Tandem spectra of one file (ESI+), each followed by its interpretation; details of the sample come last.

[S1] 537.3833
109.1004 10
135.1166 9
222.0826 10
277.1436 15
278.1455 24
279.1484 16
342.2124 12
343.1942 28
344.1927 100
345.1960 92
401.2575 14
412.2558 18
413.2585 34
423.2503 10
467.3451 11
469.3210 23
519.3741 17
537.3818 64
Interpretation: Best ion formula, uncertain: C35H51O4+. The selected precursor is its M+2 isotope peak. Retention 12.3 min.

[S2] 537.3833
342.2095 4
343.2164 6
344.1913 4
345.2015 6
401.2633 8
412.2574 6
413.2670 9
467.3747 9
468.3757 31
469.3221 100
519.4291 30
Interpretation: Best ion formula, uncertain: C35H51O4+. The selected precursor is its M+2 isotope peak. Retention 12.3 min.

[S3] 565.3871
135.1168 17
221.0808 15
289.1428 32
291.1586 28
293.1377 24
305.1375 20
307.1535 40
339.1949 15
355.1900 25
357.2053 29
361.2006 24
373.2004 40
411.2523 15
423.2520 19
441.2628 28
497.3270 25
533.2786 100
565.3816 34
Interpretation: Likely formula C36H52O5 ([M+H]+, ion C36H53O5+). Retention 12.4 min.
Peaks: 135.1168 = C10H15+ | 221.0808 = C12H13O4+ | 289.1428 = C17H21O4+ | 291.1586 = C17H23O4+ | 293.1377 = C16H21O5+ | 305.1375 = C17H21O5+ | 307.1535 = C17H23O5+ | 339.1949 = C22H27O3+ | 355.1900 = C22H27O4+ | 357.2053 = C22H29O4+ | 361.2006 = C21H29O5+ | 373.2004 = C22H29O5+ | 411.2523 = C26H35O4+ | 423.2520 = C27H35O4+ | 441.2628 = C27H37O5+ | 497.3270 = C31H45O5+ (C5H8 lost) | 565.3816 = precursor
Ranked candidates for C36H52O5 [M+H]+: CCC(C)C(=O)C12C(=O)C3=C(OC(C)(C)C4OC34)C(CC=C(C)C)(CC(CC=C(C)C)C1(C)CCC=C(C)C)C2=O (in silico) 0.10 | CCC(C)C(=O)C12C(=O)C3(CC=C(C)CCC=C(C)C)CC(C(C4OC4(C)C)C(CC=C(C)C)(C3=O)C1=O)C2(C)C 0.04 | other 0.86

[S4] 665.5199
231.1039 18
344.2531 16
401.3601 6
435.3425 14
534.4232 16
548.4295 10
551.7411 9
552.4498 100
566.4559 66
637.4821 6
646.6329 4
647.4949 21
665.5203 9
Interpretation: Likely formula C37H68N4O6 ([M+H]+, ion C37H69N4O6+). This scan alone may not settle the call. Retention 12.4 min.
Peaks: 231.1039 = C17H13N+• | 344.2531 = C17H34N3O4+ | 435.3425 = C22H47N2O6+ | 534.4232 = C31H56N3O4+ | 548.4295 = C33H58NO5+ | 552.4498 = C35H58N3O2+ | 566.4559 = C35H58N4O2+• | 665.5203 = precursor

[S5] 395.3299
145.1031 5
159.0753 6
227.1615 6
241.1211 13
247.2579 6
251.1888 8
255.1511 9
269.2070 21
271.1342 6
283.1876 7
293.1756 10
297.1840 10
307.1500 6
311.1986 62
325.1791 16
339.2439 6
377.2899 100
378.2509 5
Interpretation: Best ion formula, uncertain: C28H43O+. Some main peaks are unassigned, so the spectrum may be mixed. Retention 12.2 min.

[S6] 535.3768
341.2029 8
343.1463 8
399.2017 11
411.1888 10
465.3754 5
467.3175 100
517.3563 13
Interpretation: Best ion formula, uncertain: C35H51O4+. This scan alone may not settle the call. Retention 12.2 min.

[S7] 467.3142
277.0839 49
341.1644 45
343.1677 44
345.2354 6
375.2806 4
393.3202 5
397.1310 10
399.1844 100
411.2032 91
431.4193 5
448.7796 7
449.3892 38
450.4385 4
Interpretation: Best ion formula, uncertain: C30H43O4+. This scan alone may not settle the call. Some main peaks are unassigned, so the spectrum may be mixed. Retention 12.3 min.

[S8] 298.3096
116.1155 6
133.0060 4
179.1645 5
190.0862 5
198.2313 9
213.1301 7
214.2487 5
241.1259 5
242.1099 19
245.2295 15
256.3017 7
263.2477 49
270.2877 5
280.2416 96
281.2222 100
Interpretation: Best ion formula, uncertain: C19H40NO+. Retention 12.4 min.

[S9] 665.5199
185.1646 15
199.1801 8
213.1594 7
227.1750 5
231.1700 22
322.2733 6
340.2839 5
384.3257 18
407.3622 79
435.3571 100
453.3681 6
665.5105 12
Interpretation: Likely formula C37H68N4O6 ([M+H]+, ion C37H69N4O6+). Retention 12.4 min.
Peaks: 185.1646 = C10H21N2O+ | 199.1801 = C11H23N2O+ | 213.1594 = C11H21N2O2+ | 227.1750 = C12H23N2O2+ | 231.1700 = C11H23N2O3+ | 322.2733 = C20H36NO2+ | 340.2839 = C20H38NO3+ | 384.3257 = C26H42NO+ | 407.3622 = C25H47N2O2+ | 435.3571 = C26H47N2O3+ | 453.3681 = C26H49N2O4+

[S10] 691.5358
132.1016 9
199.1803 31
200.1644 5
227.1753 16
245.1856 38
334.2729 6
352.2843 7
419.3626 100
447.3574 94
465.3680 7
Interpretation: Best ion formula, uncertain: C39H71N4O6+. Retention 12.3 min.
Peaks: 132.1016 = C6H14NO2+ | 199.1803 = C11H23N2O+ | 200.1644 = C11H22NO2+ | 227.1753 = C12H23N2O2+ | 245.1856 = C12H25N2O3+ | 334.2729 = C21H36NO2+ | 352.2843 = C21H38NO3+ | 419.3626 = C26H47N2O2+ | 447.3574 = C27H47N2O3+ | 465.3680 = C27H49N2O4+

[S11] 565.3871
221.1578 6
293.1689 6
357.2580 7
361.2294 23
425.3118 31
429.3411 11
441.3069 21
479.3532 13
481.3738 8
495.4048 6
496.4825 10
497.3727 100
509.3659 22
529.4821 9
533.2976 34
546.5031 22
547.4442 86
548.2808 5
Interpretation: Best ion formula, uncertain: C36H53O5+. This scan alone may not settle the call. Some main peaks are unassigned, so the spectrum may be mixed. Retention 12.4 min.

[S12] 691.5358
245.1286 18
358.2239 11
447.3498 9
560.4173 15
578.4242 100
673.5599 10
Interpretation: Likely inorganic or metal-containing ion. This scan alone may not settle the call. Retention 12.3 min.

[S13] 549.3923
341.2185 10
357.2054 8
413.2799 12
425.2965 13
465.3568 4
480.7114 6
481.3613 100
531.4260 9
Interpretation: Best ion formula, uncertain: C36H53O4+. This scan alone may not settle the call. Some main peaks are unassigned, so the spectrum may be mixed. Retention 12.4 min.

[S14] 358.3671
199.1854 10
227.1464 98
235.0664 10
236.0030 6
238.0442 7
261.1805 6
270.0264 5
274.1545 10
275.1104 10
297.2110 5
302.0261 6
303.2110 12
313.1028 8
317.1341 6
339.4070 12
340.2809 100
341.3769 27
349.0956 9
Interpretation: Best ion formula, uncertain: C22H48NO2+. Retention 12.2 min.

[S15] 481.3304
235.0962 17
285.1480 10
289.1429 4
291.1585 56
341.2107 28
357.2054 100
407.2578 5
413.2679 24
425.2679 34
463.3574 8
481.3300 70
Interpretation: Best ion formula, uncertain: C31H45O4+. Retention 12.4 min.
Peaks: 235.0962 = C13H15O4+ | 285.1480 = C18H21O3+ | 289.1429 = C17H21O4+ | 291.1585 = C17H23O4+ | 341.2107 = C22H29O3+ | 357.2054 = C22H29O4+ | 407.2578 = C27H35O3+ (C4H10O lost) | 413.2679 = C26H37O4+ (C5H8 lost) | 425.2679 = C27H37O4+ (C4H8 lost) | 481.3300 = precursor

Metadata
Source given for the study: soil microbial community
Acquired on: LTQ Orbitrap Velos Pro
Time: 30 min after wet-up
Material: arid grassland soil
Treatment: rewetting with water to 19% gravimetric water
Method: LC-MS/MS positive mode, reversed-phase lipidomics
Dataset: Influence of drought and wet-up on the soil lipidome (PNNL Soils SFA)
